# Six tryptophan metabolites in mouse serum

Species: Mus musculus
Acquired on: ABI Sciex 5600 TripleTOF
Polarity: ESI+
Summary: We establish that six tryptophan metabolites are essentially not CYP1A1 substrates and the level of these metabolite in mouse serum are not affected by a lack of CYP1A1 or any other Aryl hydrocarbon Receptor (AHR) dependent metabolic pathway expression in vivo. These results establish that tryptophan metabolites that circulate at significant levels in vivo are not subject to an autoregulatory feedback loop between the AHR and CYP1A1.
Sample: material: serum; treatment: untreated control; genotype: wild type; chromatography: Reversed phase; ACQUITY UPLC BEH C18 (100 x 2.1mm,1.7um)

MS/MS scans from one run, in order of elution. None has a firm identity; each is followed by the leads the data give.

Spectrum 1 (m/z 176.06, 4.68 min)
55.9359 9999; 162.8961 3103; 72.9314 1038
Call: Reads as inorganic or metal-containing ion. This scan alone may not settle the call.

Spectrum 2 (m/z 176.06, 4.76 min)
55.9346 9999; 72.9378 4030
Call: Reads as inorganic or metal-containing ion. This scan alone may not settle the call.

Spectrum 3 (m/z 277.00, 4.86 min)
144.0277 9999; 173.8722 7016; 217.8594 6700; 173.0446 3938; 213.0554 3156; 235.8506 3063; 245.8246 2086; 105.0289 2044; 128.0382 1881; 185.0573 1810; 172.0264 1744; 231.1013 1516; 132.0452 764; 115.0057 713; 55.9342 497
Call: Reads as inorganic or metal-containing ion. This scan alone may not settle the call.

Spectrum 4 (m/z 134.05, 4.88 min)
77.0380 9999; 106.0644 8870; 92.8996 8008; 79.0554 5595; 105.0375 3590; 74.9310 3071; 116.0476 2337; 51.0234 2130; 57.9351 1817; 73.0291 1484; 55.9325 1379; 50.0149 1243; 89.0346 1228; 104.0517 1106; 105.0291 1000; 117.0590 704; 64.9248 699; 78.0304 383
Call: Reads as inorganic or metal-containing ion. This scan alone may not settle the call.

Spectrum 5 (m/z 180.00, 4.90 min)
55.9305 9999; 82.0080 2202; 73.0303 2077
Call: Reads as inorganic or metal-containing ion. This scan alone may not settle the call.

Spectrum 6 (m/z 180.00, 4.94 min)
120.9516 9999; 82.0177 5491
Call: Reads as inorganic or metal-containing ion. This scan alone may not settle the call.

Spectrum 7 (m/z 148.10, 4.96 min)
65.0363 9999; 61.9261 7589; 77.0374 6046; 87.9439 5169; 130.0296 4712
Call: Reads as inorganic or metal-containing ion. This scan alone may not settle the call.

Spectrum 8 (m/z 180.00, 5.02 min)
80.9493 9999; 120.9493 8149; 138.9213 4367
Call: Reads as inorganic or metal-containing ion. This scan alone may not settle the call.

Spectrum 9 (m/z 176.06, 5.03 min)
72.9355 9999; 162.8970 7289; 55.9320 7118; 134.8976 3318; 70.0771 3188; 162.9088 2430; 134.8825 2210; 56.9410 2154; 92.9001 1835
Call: Reads as inorganic or metal-containing ion.

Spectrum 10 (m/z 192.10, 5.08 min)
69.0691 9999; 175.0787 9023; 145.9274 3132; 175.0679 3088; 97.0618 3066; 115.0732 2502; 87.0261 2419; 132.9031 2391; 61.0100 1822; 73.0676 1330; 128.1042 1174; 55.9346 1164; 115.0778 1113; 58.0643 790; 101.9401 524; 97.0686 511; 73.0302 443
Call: Reads as inorganic or metal-containing ion. This scan alone may not settle the call.

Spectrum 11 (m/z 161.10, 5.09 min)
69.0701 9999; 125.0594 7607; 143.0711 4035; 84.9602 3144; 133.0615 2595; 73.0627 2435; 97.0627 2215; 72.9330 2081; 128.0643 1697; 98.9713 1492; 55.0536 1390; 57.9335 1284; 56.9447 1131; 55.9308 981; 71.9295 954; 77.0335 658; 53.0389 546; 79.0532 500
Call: Reads as inorganic or metal-containing ion. This scan alone may not settle the call.

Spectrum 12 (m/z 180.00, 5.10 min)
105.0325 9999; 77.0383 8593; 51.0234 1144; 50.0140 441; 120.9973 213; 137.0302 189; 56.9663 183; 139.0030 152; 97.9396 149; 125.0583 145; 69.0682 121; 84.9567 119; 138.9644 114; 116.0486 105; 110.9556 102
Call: Reads as inorganic or metal-containing ion. This scan alone may not settle the call.

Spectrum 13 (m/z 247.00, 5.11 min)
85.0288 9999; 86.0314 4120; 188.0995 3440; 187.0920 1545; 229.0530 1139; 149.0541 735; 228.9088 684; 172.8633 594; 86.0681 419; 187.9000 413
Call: Reads as inorganic or metal-containing ion. This scan alone may not settle the call.

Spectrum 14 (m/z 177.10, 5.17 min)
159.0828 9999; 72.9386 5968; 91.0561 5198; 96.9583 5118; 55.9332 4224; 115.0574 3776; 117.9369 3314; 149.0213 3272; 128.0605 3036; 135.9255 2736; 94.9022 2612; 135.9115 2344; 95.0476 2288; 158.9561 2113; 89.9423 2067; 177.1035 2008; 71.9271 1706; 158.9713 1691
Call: No formula scored well. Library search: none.

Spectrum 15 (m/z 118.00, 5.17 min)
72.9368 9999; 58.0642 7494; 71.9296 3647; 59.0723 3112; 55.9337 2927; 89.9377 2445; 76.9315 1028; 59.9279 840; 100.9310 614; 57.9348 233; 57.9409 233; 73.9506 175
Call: Reads as inorganic or metal-containing ion.

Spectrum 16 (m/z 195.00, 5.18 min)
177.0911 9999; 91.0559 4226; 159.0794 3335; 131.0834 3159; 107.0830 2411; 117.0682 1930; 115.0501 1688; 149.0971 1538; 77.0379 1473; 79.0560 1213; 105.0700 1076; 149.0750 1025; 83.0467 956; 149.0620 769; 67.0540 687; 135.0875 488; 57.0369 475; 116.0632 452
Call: No formula scored well. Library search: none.

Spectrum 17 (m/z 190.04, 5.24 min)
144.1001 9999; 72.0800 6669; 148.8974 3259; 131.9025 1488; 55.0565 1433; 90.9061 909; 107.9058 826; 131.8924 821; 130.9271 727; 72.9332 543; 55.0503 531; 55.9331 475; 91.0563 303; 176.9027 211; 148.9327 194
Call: Reads as inorganic or metal-containing ion. This scan alone may not settle the call.

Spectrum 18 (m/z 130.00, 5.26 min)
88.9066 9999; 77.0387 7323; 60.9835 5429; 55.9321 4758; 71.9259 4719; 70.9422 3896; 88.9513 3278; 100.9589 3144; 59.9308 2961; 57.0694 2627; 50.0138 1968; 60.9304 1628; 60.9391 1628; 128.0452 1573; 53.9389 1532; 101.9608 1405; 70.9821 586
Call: Reads as inorganic or metal-containing ion.

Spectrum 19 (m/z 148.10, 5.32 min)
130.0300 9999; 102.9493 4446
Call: Reads as inorganic or metal-containing ion. This scan alone may not settle the call.

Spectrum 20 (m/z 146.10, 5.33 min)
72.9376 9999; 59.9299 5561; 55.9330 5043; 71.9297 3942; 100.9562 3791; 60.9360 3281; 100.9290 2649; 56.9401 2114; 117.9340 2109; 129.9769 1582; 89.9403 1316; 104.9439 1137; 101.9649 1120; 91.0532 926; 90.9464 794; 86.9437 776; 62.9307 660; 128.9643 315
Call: Reads as inorganic or metal-containing ion.

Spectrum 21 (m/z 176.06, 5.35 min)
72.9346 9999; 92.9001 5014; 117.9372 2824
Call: Reads as inorganic or metal-containing ion. This scan alone may not settle the call.

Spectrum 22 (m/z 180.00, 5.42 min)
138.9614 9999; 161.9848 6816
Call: Reads as inorganic or metal-containing ion. This scan alone may not settle the call.

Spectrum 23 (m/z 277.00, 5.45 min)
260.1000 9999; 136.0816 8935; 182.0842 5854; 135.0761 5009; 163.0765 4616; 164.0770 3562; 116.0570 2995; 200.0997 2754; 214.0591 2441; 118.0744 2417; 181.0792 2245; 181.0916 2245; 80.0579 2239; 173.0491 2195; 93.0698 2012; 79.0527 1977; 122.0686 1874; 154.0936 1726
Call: Reads as inorganic or metal-containing ion. This scan alone may not settle the call.

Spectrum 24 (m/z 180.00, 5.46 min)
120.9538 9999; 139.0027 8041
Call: Reads as inorganic or metal-containing ion. This scan alone may not settle the call.

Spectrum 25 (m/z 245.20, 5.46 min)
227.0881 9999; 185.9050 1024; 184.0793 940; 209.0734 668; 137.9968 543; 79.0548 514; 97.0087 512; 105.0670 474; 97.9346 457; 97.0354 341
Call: Reads as inorganic or metal-containing ion. This scan alone may not settle the call.
